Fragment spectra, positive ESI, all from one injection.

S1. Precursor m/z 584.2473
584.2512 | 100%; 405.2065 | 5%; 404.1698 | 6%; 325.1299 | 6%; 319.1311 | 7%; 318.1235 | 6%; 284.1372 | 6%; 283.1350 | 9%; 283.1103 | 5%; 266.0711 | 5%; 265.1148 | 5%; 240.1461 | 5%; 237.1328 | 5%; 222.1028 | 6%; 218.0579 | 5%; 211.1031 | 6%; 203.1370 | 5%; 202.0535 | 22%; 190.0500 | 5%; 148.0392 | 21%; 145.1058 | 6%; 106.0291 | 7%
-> [M+H]+ of C31H37NO10; best candidate, uncertain: Pyripyropene A, CC(=O)OCC1(C)C(OC(C)=O)CCC2(C)C1CC(OC(C)=O)C1(C)Oc3cc(-c4cccnc4)oc(=O)c3C(O)C21. Likely class: Steroids and steroid derivatives. RT = 211 s.
Possible structures for C31H37NO10 [M+H]+ (probability): Pyripyropene A, CC(=O)OCC1(C)C(OC(C)=O)CCC2(C)C1CC(OC(C)=O)C1(C)Oc3cc(-c4cccnc4)oc(=O)c3C(O)C21 (0.56); CC(=O)OCC1(C)C(OC(C)=O)CCC2(C)C1CC(OC(C)=O)C1(C)Oc3cc(-c4ccccn4)oc(=O)c3C(O)C21 (0.08); something else (0.36)

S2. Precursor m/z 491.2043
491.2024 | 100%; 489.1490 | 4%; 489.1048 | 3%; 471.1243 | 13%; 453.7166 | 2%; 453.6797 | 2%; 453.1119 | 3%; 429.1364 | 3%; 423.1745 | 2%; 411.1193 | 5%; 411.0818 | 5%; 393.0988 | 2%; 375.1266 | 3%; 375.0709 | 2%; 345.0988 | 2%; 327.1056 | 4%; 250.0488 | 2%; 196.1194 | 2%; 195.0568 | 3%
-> Ion C28H28N4NaO3+, likely [M+Na]+ of C28H28N4O3; structure open. This ion alone may not settle the call. RT = 260 s

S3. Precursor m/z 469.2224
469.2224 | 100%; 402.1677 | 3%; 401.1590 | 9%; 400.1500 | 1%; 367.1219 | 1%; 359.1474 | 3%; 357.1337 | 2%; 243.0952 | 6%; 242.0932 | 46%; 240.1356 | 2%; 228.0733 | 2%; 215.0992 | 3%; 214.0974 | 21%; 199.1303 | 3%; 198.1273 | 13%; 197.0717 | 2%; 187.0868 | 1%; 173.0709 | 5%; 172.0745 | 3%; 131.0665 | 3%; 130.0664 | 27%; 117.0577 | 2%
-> Losses from the precursor: C5H8 to 401.1590. Ion C28H29N4O3+, likely [M+H]+ of C28H28N4O3; structure open. Likely class: Indoles and derivatives. RT = 262 s.
Possible structures for C28H28N4O3 [M+H]+ (probability): 5-N-Acetylardeemin, C=CC(C)(C)C12CC3c4nc5ccccc5c(=O)n4C(C)C(=O)N3C1N(C(C)=O)c1ccccc12 (0.49); something else (0.51)

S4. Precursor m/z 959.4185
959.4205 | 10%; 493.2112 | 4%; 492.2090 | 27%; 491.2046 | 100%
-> Ion C56H56N8NaO6+, likely [2M+Na]+ of C28H28N4O3; structure open. This ion alone may not settle the call. RT = 262 s

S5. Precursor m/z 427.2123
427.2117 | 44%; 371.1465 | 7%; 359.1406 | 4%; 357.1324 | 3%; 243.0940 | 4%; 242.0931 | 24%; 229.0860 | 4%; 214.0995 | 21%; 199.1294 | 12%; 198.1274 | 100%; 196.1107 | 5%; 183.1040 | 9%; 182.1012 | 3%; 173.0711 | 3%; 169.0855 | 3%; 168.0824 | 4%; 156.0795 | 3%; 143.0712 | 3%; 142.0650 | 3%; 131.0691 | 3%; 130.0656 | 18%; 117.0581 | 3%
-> Ranked ion formulas (unconfirmed): C26H27N4O2+ (score 0.10, explains 93%). RT = 310 s

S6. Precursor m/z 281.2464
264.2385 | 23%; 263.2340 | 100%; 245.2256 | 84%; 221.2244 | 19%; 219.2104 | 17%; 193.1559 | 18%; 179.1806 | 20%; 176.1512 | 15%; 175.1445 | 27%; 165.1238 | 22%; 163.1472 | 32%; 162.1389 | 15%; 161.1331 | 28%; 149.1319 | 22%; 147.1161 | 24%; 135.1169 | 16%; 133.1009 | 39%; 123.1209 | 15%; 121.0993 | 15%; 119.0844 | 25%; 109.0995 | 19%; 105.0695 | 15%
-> Losses from the precursor: 2 H2O to 245.2256, C2H4O2 to 221.2244. Ion C18H33O2+, likely [M+H]+ of C18H32O2; structure open. RT = 453 s

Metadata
Organism listed for the study: Fungi
MS platform: maXis
Study design: A collection of fungal isolates from varied environments profiled by LC-MS on a maXis instrument for the GNPS platform.
Method: maXis
Study: Fungi Collection
MassIVE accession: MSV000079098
